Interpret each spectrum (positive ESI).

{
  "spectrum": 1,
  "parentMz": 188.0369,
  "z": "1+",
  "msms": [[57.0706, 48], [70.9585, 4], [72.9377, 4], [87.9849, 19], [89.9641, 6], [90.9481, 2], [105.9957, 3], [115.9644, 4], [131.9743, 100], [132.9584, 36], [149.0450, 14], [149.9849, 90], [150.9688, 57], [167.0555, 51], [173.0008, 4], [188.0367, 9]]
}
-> Likely inorganic or metal-containing ion. Eluted at 4 s.

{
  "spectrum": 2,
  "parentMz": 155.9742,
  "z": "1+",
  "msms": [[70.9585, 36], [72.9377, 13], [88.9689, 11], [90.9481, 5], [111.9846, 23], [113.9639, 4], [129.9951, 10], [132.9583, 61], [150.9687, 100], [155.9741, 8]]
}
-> Likely inorganic or metal-containing ion. Eluted at 4 s.

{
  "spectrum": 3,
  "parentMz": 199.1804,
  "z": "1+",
  "msms": [[55.0549, 4], [56.9654, 3], [69.0704, 5, "C5H9+"], [70.0655, 3], [72.0448, 8, "C3H6NO+"], [74.0971, 100, "C4H12N+"], [83.0858, 8, "C6H11+"], [84.9601, 4], [98.0604, 4, "C5H8NO+"], [100.0762, 31, "C5H10NO+"], [113.9636, 3], [116.9723, 32], [131.9958, 10], [134.9586, 4], [148.9611, 4], [152.9697, 10], [155.0134, 4], [157.9747, 7], [174.0208, 4], [175.9853, 41], [193.9705, 4], [199.1806, 22, "C11H23N2O+ (precursor)"]]
}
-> Ion C11H23N2O+, likely [M+H]+ of C11H22N2O; structure open. A better scan would help confirm this. Eluted at 5 s.
Structure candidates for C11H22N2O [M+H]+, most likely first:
  3-cyclohexyl-1,1-diethylurea, CCN(CC)C(=O)NC1CCCCC1, p=0.18
  not listed, p=0.82

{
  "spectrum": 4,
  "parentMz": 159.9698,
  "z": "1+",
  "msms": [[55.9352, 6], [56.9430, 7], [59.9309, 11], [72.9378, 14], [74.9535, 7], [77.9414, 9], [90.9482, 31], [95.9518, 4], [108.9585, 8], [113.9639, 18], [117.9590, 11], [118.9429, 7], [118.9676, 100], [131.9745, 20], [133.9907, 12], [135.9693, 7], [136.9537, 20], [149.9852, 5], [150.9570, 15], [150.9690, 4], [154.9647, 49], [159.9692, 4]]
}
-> Likely inorganic or metal-containing ion. Eluted at 6 s.

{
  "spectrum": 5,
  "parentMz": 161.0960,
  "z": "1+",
  "msms": [[56.9655, 14], [57.9355, 15], [68.0501, 10], [72.9377, 10], [73.9304, 8], [84.9600, 16], [88.0219, 8], [91.0545, 13, "C7H7+"], [93.0450, 15], [96.0447, 7], [105.0698, 21, "C8H9+"], [114.9566, 10], [119.0861, 16, "C9H11+"], [119.9686, 8], [120.0558, 20], [120.9653, 7], [122.9690, 7], [132.9673, 13], [133.0649, 99, "C9H9O+"], [133.1012, 16, "C10H13+"], [150.9909, 10], [161.0959, 100, "C11H13O+ (precursor)"]]
}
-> Tentative composition C11H13O+. The call may need more than this one scan. Eluted at 6 s.
Structure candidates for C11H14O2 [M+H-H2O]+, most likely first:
  3-(4-ethylphenyl)propanoic Acid, CCc1ccc(CCC(=O)O)cc1, p=0.09
  Ethyl 3-phenylpropionate, CCOC(=O)CCc1ccccc1, p=0.04
  not listed, p=0.87

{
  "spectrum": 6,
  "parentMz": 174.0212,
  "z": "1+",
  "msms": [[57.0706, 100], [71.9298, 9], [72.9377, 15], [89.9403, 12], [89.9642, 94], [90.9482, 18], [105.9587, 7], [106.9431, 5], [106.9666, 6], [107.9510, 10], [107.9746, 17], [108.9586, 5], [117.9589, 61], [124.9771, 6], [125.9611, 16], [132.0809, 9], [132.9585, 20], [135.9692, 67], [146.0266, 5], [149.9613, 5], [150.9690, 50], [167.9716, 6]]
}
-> Likely inorganic or metal-containing ion. Eluted at 6 s.

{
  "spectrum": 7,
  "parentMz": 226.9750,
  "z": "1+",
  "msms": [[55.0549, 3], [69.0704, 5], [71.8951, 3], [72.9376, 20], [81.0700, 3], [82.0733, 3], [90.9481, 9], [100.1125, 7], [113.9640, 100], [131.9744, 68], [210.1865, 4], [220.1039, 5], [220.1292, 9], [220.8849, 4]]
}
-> Probably not a sample metabolite as such: iron adduct ion, FeC6H7N2O4+. Eluted at 8 s.

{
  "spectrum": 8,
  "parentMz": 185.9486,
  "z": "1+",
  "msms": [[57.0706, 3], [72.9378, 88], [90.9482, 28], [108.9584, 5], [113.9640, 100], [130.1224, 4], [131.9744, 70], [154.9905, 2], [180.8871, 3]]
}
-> Likely inorganic or metal-containing ion. Eluted at 10 s.

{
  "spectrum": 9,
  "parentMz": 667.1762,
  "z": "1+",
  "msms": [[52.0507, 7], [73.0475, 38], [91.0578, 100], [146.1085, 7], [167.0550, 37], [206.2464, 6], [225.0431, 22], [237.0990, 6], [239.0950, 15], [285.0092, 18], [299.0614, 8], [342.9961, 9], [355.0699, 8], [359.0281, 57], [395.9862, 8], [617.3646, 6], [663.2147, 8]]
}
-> Likely siloxane background ion. Eluted at 14 s.

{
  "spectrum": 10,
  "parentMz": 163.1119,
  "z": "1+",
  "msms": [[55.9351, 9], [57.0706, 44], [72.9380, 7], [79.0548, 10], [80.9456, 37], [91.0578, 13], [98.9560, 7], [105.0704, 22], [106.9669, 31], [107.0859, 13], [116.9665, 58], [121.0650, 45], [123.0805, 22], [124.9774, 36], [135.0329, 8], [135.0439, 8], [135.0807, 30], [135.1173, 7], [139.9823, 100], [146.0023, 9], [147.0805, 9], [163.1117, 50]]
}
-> Tentative composition C11H15O+. The call may need more than this one scan. Eluted at 18 s.

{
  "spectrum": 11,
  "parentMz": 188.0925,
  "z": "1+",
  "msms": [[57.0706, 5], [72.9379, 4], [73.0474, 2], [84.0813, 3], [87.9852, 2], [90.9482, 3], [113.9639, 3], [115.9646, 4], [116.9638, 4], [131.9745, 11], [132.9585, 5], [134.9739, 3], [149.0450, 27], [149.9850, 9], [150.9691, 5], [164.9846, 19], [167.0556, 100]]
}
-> Likely siloxane background ion. Eluted at 18 s.

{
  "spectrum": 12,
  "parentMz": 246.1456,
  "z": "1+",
  "msms": [[69.0706, 11, "C5H9+"], [70.0659, 10, "C4H8N+"], [72.0814, 80, "C4H10N+"], [84.0449, 14, "C4H6NO+"], [84.0814, 57, "C5H10N+"], [86.0970, 100, "C5H12N+"], [87.0560, 17, "C3H7N2O+"], [129.1024, 31, "C6H13N2O+"], [130.0501, 37, "C5H8NO3+"], [130.0863, 16, "C6H12NO2+"], [133.0609, 23, "C4H9N2O3+"], [141.1027, 14, "C7H13N2O+"], [147.0766, 64, "C5H11N2O3+"], [147.1129, 21, "C6H15N2O2+"], [166.0863, 19, "C9H12NO2+"], [172.0063, 10], [187.1077, 12, "C8H15N2O3+"], [207.8867, 24], [212.0910, 16], [218.2175, 16], [225.8971, 34], [240.9056, 10]]
}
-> Tentative composition C10H20N3O4+. Likely class: Carboxylic acids and derivatives. Eluted at 20 s.

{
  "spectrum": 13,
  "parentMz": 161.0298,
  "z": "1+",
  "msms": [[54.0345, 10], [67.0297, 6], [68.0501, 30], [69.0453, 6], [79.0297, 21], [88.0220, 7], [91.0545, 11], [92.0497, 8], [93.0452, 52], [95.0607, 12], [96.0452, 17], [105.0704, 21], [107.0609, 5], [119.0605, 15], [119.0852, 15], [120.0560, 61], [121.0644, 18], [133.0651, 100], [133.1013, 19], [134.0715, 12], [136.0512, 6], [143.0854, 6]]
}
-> Formula: undetermined. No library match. Eluted at 20 s.

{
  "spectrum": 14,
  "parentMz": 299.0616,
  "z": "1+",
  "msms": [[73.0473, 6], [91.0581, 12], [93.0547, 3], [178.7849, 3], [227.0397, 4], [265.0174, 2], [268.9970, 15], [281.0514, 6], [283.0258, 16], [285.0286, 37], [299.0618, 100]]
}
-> Likely metal adduct ion. Eluted at 23 s.

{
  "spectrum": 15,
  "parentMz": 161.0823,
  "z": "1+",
  "msms": [[54.0346, 10, "C3H4N+"], [67.0297, 7, "C3H3N2+"], [68.0501, 30, "C4H6N+"], [69.0454, 5, "C3H5N2+"], [79.0296, 15, "C4H3N2+"], [91.0550, 9], [92.0499, 9, "C6H6N+"], [93.0452, 44, "C5H5N2+"], [95.0609, 13, "C5H7N2+"], [96.0449, 18], [105.0701, 20], [108.0563, 6, "C5H6N3+"], [111.0556, 8], [119.0604, 12, "C7H7N2+"], [119.0860, 14], [120.0559, 54, "C6H6N3+"], [121.0639, 16, "C6H7N3+•"], [133.0650, 100], [133.1014, 11], [134.0716, 13, "C7H8N3+"], [146.0724, 5], [161.0822, 61, "C8H9N4+ (precursor)"]]
}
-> Composition C8H9N4+; not identified further. Eluted at 23 s.

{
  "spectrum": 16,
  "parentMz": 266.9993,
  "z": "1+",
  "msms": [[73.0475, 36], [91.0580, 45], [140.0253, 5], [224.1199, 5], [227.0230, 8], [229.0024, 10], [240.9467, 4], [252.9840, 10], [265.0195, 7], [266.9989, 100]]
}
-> Likely metal adduct ion. Eluted at 24 s.

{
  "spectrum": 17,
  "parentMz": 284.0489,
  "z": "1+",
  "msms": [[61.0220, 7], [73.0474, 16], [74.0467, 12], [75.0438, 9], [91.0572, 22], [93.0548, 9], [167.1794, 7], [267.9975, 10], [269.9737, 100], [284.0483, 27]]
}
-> Low-mass fragments fit 93.0548 C3H9O3+, 75.0438 C3H7O2+. Formula: undetermined. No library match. Eluted at 25 s.

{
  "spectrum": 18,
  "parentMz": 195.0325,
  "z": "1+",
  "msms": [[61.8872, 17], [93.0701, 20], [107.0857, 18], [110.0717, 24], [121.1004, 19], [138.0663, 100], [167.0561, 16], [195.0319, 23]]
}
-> Formula: undetermined. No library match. Eluted at 28 s.

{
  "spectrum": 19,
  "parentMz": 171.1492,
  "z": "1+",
  "msms": [[55.0550, 13, "C4H7+"], [72.0450, 88, "C3H6NO+"], [82.9338, 3], [83.0861, 27, "C6H11+"], [88.9083, 5], [89.0714, 100, "C3H9N2O+"], [107.0858, 2], [129.9350, 3], [141.9707, 8], [147.9456, 8], [148.9770, 5], [171.1492, 85, "C9H19N2O+ (precursor)"]]
}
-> Ion C9H19N2O+, likely [M+H]+ of C9H18N2O; structure open. Eluted at 46 s.
Structure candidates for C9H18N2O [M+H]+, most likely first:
  3-Cyclohexyl-1,1-dimethylurea, CN(C)C(=O)NC1CCCCC1, p=0.14
  not listed, p=0.86

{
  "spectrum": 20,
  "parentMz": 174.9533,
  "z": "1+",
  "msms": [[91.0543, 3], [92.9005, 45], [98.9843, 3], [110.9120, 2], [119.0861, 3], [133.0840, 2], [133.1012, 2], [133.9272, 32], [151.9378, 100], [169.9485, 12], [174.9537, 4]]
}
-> Likely inorganic or metal-containing ion. Eluted at 56 s.

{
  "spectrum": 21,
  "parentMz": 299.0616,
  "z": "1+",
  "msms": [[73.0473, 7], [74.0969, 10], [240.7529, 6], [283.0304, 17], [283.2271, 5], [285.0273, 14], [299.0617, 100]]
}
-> [M+H]+ of C12H15N2O3PS; best candidate, uncertain: Quinalphos, CCOP(=S)(OCC)Oc1cnc2ccccc2n1. Eluted at 73 s.

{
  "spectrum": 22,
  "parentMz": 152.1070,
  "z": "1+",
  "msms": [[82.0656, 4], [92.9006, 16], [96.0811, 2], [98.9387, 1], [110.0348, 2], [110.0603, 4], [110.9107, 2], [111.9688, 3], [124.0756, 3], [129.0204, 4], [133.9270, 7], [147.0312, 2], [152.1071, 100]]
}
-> Composition C9H14NO+; not identified further. Eluted at 84 s.

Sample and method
Run type: pooled QC
Data set: ChemProp2-Xenobiotic Metabolism
